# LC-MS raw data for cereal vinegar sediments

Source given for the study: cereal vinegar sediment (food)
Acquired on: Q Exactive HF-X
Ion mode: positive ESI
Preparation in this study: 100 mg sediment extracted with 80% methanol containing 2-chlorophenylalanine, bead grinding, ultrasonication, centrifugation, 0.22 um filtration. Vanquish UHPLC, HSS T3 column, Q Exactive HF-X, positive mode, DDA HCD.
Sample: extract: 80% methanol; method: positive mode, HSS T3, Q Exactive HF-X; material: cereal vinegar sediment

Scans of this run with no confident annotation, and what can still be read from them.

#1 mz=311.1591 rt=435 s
70.0660:11[C4H8N+] 72.0816:7[C4H10N+] 81.0341:4[C5H5O+] 84.0452:5[C4H6NO+] 86.0972:9[C5H12N+] 96.0452:9[C5H6NO+] 97.0293:4[C5H5O2+] 116.0713:7[C5H10NO2+] 136.0399:14[C7H6NO2+] 147.0921:4[C9H11N2+] 154.0868:7[C8H12NO2+] 165.1026:14[C9H13N2O+] 177.0551:8[C10H9O3+] 178.0589:5 179.0603:9[C12H7N2+] 188.0707:4 191.1189:4[C11H15N2O+] 215.1190:4[C13H15N2O+ (C2H8O4 lost)] 216.0661:6[C12H10NO3+ (C3H13NO2 lost)] 233.1292:33[C13H17N2O2+ (C2H6O3 lost)] 251.1046:4[C12H15N2O4+ (C3H8O lost)] 251.1395:35[C13H19N2O3+ (C2H4O2 lost)] 265.1199:6[C13H17N2O4+ (C2H6O lost)] 265.1559:5[C14H21N2O3+ (CH2O2 lost)] 269.1502:4[C13H21N2O4+ (C2H2O lost)] 293.1154:6 293.1509:32[C15H21N2O4+ (H2O lost)] 311.1604:100[C15H23N2O5+ precursor]
ID: Best ion formula, uncertain: C15H23N2O5+. A better scan would help confirm this. Estimated probability 0.87.

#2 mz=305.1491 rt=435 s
70.0660:11[C4H8N+] 76.0400:4[C2H6NO2+] 81.0345:7[C5H5O+] 84.0452:5[C4H6NO+] 86.0972:18[C5H12N+] 110.0715:5 112.0761:6[C6H10NO+] 144.1024:64[C7H14NO2+] 145.1061:43 146.0821:6[C6H12NO3+] 146.1076:37 149.0840:4 158.1179:7[C8H16NO2+] 164.1075:5[C10H14NO+] 176.0713:5[C10H10NO2+] 218.1057:4 228.1038:10[C14H14NO2+ (C2H7NO2 lost)] 246.1135:20[C14H16NO3+ (C2H5NO lost)] 259.1059:4 259.1429:13 260.0928:5[C14H14NO4+ (C2H7N lost)] 269.1004:5 277.1179:5 287.1095:15 287.1436:10 288.0869:5 288.1204:6 305.1516:100[C16H21N2O4+ precursor]
ID: Ion C16H21N2O4+, likely [M+H]+ of C16H20N2O4; structure open. Estimated probability 0.77.
Possible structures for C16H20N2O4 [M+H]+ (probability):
- COCC(=O)N(C)CCCN=c1cc(O)oc2ccccc12 29%
- COCC(=O)N(C)CCCNc1cc(=O)oc2ccccc12 28%
- not listed 43%

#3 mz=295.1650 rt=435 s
70.0659:15[C4H8N+] 72.0816:7[C4H10N+] 81.0344:14[C5H5O+] 86.0973:29[C5H12N+] 96.0449:11[C5H6NO+] 102.0920:13[C5H12NO+] 116.0713:8[C5H10NO2+] 120.0815:7[C8H10N+] 123.1176:7[C9H15+] 124.0765:17[C7H10NO+] 136.0767:14[C8H10NO+] 147.0924:8[C9H11N2+] 150.0922:7[C9H12NO+] 161.1080:8[C10H13N2+] 163.0394:10[C9H7O3+] 164.0700:10 165.1032:7[C9H13N2O+] 182.0816:15[C9H12NO3+] 207.0611:11 217.1067:12 225.1242:14[C11H17N2O3+ (C4H6O lost)] 249.1256:8 250.1462:8 259.1157:21 267.1374:9 277.1261:46 278.1406:24[C15H20NO4+ (NH3 lost)] 295.1680:100[C15H23N2O4+ precursor]
ID: Best ion formula, uncertain: C15H23N2O4+. Estimated probability 0.52.

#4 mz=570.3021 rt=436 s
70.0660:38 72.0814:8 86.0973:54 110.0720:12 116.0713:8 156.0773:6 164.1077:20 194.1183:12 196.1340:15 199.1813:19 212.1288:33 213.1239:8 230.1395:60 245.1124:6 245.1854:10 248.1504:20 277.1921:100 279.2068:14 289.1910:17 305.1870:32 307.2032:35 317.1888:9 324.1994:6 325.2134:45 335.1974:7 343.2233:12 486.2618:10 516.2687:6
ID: Small ions: 164.1077 C10H14NO+, 156.0773 C6H10N3O2+, 116.0713 C5H10NO2+, 110.0720 C5H8N3+, 86.0973 C5H12N+, 72.0814 C4H10N+, 70.0660 C4H8N+. Often a marker: 86.0973 (leucine or isoleucine immonium), 70.0660 (proline immonium); isomers are possible. No formula scored well. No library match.

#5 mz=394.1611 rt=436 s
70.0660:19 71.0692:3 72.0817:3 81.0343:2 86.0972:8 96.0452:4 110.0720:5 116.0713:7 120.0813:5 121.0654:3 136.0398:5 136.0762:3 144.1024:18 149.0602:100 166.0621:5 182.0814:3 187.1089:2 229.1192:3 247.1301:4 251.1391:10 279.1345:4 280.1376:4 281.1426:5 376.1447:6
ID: Small ions: 144.1024 C7H14NO2+, 120.0813 C8H10N+, 116.0713 C5H10NO2+, 86.0972 C5H12N+, 70.0660 C4H8N+. Often a marker: 70.0660 (proline immonium); isomers are possible. Formula candidates: C18H24N3O7+ (82% of fragment height). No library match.

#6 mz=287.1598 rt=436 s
70.0660:33[C4H8N+] 72.0816:100[C4H10N+] 81.0343:8[C5H5O+] 84.0813:6[C5H10N+] 86.0972:40[C5H12N+] 99.0447:16[C5H7O2+] 100.0760:8[C5H10NO+] 116.0713:16[C5H10NO2+] 128.0707:6[C6H10NO2+] 130.0864:10[C6H12NO2+] 146.0818:23[C6H12NO3+] 152.1073:7[C9H14NO+] 158.0970:69[C11H12N+] 168.0813:7[C12H10N+] 170.1182:25[C9H16NO2+] 185.1656:7[C10H21N2O+] 189.1231:6 193.0865:46[C11H13O3+ (C2H10N2O2 lost)] 196.0758:7 197.0928:16[C9H13N2O3+ (C4H10O2 lost)] 199.1079:7[C9H15N2O3+ (C4H8O2 lost)] 241.0968:7 259.1079:78 259.1437:22 264.1228:10 269.0926:33 269.1284:44 270.1124:7
ID: Best ion formula, uncertain: C13H23N2O5+. Estimated probability 0.53.

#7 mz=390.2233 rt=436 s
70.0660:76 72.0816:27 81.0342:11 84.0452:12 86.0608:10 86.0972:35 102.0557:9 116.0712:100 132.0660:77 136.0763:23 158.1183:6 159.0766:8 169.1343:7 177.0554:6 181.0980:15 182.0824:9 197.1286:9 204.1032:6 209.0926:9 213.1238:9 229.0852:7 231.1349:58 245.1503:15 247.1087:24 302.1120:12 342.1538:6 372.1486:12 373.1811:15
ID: Small ions: 169.1343 C9H17N2O+, 159.0766 C6H11N2O3+, 158.1183 C8H16NO2+, 136.0763 C8H10NO+, 132.0660 C5H10NO3+, 116.0712 C5H10NO2+, 102.0557 C4H8NO2+, 86.0972 C5H12N+, 86.0608 C4H8NO+, 84.0452 C4H6NO+, 81.0342 C5H5O+, 72.0816 C4H10N+, 70.0660 C4H8N+. Often a marker: 136.0763 (tyrosine immonium), 86.0972 (leucine or isoleucine immonium), 70.0660 (proline immonium); isomers are possible. Formula candidates: C17H32N3O7+ (87% of fragment height). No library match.

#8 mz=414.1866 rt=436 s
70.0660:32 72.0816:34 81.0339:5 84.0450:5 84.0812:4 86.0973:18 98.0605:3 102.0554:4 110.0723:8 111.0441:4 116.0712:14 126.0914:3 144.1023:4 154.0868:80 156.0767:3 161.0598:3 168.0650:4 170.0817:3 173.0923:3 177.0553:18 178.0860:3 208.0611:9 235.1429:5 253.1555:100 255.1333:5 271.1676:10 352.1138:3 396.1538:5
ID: Small ions: 154.0868 C8H12NO2+, 116.0712 C5H10NO2+, 86.0973 C5H12N+, 84.0450 C4H6NO+, 81.0339 C5H5O+, 72.0816 C4H10N+, 70.0660 C4H8N+. Often a marker: 86.0973 (leucine or isoleucine immonium), 70.0660 (proline immonium); isomers are possible. Formula candidates: C18H28N3O8+ (93% of fragment height). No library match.

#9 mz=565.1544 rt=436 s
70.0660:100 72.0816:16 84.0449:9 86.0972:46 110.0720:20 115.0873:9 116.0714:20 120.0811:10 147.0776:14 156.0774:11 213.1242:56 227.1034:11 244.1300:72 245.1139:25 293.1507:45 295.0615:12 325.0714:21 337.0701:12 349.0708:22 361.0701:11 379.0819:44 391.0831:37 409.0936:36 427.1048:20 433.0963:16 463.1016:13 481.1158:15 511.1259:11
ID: Precursor loses 3 H2O to 511.1259. Small ions: 156.0774 C6H10N3O2+, 147.0776 C5H11N2O3+, 120.0811 C8H10N+, 116.0714 C5H10NO2+, 115.0873 C5H11N2O+, 110.0720 C5H8N3+, 86.0972 C5H12N+, 84.0449 C4H6NO+, 72.0816 C4H10N+, 70.0660 C4H8N+. Often a marker: 110.0720 (histidine immonium), 86.0972 (leucine or isoleucine immonium), 70.0660 (proline immonium); isomers are possible. No formula scored well. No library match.

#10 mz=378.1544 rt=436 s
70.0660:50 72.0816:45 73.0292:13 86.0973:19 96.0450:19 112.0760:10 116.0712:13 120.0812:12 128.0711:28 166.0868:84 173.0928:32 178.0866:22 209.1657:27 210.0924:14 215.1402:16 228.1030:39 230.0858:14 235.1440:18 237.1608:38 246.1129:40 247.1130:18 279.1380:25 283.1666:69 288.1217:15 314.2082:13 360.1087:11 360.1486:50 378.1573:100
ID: Precursor loses C5H8O4 to 246.1129. Small ions: 173.0928 C7H13N2O3+, 128.0711 C6H10NO2+, 120.0812 C8H10N+, 116.0712 C5H10NO2+, 112.0760 C6H10NO+, 96.0450 C5H6NO+, 86.0973 C5H12N+, 73.0292 C3H5O2+, 72.0816 C4H10N+, 70.0660 C4H8N+. Often a marker: 86.0973 (leucine or isoleucine immonium), 70.0660 (proline immonium); isomers are possible. No formula scored well. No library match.

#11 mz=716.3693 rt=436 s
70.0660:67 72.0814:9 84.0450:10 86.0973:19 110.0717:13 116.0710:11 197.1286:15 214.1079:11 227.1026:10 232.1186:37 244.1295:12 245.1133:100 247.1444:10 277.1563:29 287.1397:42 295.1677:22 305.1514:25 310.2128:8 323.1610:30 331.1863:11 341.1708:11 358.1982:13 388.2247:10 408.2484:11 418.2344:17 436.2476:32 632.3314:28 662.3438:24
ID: Small ions: 116.0710 C5H10NO2+, 110.0717 C5H8N3+, 86.0973 C5H12N+, 84.0450 C4H6NO+, 72.0814 C4H10N+, 70.0660 C4H8N+. Often a marker: 86.0973 (leucine or isoleucine immonium), 70.0660 (proline immonium); isomers are possible. No formula scored well. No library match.

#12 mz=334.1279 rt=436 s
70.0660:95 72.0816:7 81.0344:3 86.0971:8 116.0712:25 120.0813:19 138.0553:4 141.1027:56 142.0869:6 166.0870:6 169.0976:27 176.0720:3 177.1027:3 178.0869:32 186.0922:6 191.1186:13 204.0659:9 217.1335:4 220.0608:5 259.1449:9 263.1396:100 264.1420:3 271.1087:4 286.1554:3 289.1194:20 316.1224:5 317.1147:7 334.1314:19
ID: Best ion formula, uncertain: C17H20NO6+. This ion alone may not settle the call.

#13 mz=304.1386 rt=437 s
69.0707:3 76.0401:7[C2H6NO2+] 86.0972:6[C5H12N+] 97.0291:4[C5H5O2+] 98.0971:4[C6H12N+] 99.1005:2 114.0919:5[C6H12NO+] 132.1021:2 142.0867:2 144.1023:100[C7H14NO2+] 145.1059:87 160.0973:6[C7H14NO3+] 194.1180:11[C11H16NO2+] 212.1287:5[C11H18NO3+ (C2H4O4 lost)] 230.1397:5[C11H20NO4+ (C2H2O3 lost)] 258.1348:19[C12H20NO5+ (CH2O2 lost)] 258.1893:2 268.0929:2 286.1064:6
ID: Best ion formula, uncertain: C13H22NO7+. Estimated probability 0.60.

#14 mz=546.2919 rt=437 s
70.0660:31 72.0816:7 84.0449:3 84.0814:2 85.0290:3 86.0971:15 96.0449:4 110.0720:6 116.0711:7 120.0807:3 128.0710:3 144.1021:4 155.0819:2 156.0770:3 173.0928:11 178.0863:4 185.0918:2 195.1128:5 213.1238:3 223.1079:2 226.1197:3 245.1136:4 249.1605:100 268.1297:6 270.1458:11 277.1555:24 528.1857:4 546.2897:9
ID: Small ions: 173.0928 C7H13N2O3+, 116.0711 C5H10NO2+, 110.0720 C5H8N3+, 86.0971 C5H12N+, 72.0816 C4H10N+, 70.0660 C4H8N+. Often a marker: 86.0971 (leucine or isoleucine immonium), 70.0660 (proline immonium); isomers are possible. Formula candidates: C27H40N5O7+ (97% of fragment height). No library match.

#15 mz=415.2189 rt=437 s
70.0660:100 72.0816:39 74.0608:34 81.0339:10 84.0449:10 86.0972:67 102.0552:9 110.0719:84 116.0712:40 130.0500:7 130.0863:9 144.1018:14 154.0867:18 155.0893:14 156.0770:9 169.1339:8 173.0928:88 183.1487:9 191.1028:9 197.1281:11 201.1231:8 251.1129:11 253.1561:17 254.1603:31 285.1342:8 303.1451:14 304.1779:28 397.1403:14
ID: Small ions: 173.0928 C7H13N2O3+, 156.0770 C6H10N3O2+, 154.0867 C8H12NO2+, 130.0500 C5H8NO3+, 116.0712 C5H10NO2+, 110.0719 C5H8N3+, 102.0552 C4H8NO2+, 86.0972 C5H12N+, 84.0449 C4H6NO+, 81.0339 C5H5O+, 74.0608 C3H8NO+, 72.0816 C4H10N+, 70.0660 C4H8N+. Often a marker: 110.0719 (histidine immonium), 86.0972 (leucine or isoleucine immonium), 70.0660 (proline immonium); isomers are possible. No formula scored well. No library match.

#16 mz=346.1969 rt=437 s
70.0660:5[C4H8N+] 72.0816:31[C4H10N+] 86.0972:35[C5H12N+] 130.0866:5[C6H12NO2+] 132.1024:10[C6H14NO2+] 141.1028:5[C7H13N2O+] 144.1025:3 148.0523:3 149.0598:2 158.0966:4 169.0978:7[C8H13N2O2+] 170.0816:3 185.1655:14[C10H21N2O+] 187.1083:100[C8H15N2O3+] 188.1113:2 189.1234:2 201.1238:18[C9H17N2O3+] 215.1033:9[C9H15N2O4+] 254.0810:2 282.0763:2 300.0880:3 300.1955:3 310.1667:3 328.1218:3 328.1650:6
ID: [M+H]+ of C15H27N3O6; a weak lead is Asp-Val-Leu, CC(C)CC(NC(=O)C(NC(=O)C(N)CC(=O)O)C(C)C)C(=O)O or something close to it. Estimated probability 0.50.
Possible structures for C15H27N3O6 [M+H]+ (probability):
- Asp-Val-Leu, CC(C)CC(NC(=O)C(NC(=O)C(N)CC(=O)O)C(C)C)C(=O)O 29%
- Asp-Val-Ile, CCC(C)C(NC(=O)C(NC(=O)C(N)CC(=O)O)C(C)C)C(=O)O 12%
- not listed 59%

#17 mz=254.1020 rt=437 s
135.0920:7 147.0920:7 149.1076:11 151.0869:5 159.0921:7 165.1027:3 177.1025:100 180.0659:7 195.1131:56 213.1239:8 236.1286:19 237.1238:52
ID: Best ion formula, uncertain: C12H16NO5+. A better scan would help confirm this. Much of the strong signal is not assigned to this ion.

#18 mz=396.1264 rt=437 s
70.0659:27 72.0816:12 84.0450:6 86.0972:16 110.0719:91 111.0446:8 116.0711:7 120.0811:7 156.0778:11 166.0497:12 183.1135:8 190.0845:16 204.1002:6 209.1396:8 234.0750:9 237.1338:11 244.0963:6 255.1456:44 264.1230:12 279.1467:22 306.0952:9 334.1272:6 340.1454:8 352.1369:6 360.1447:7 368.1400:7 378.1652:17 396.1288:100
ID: Precursor loses C6H10O5 to 234.0750. Small ions: 156.0778 C6H10N3O2+, 120.0811 C8H10N+, 116.0711 C5H10NO2+, 111.0446 C6H7O2+, 110.0719 C5H8N3+, 86.0972 C5H12N+, 84.0450 C4H6NO+, 72.0816 C4H10N+, 70.0659 C4H8N+. Often a marker: 110.0719 (histidine immonium), 86.0972 (leucine or isoleucine immonium), 70.0659 (proline immonium); isomers are possible. No formula scored well. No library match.

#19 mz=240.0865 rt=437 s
70.0660:27[C4H8N+] 72.0817:21[C4H10N+] 84.0452:90[C4H6NO+] 86.0973:18 98.0607:15[C5H8NO+] 108.0450:20[C6H6NO+] 114.0918:11 124.0400:14[C6H6NO2+] 125.0475:11[C6H7NO2+•] 126.0555:42[C6H8NO2+] 129.0664:48 135.0921:18 138.0556:14[C7H8NO2+] 138.0919:11[C8H12NO+] 151.0874:19 163.0872:26 166.0863:14[C9H12NO2+ (C2H2O3 lost)] 176.0711:15[C10H10NO2+ (CH2O2 + H2O lost)] 178.0865:12[C10H12NO2+ (CH2O3 lost)] 181.0985:25 194.0828:42[C10H12NO3+ (CH2O2 lost)] 194.1181:100 199.0193:36 217.0296:35 222.0764:18[C11H12NO4+ (H2O lost)] 222.1122:20 223.1090:20 240.0876:54[C11H14NO5+ precursor]
ID: Ion C11H14NO5+, likely [M+H]+ of C11H13NO5; structure open. Estimated probability 0.94.
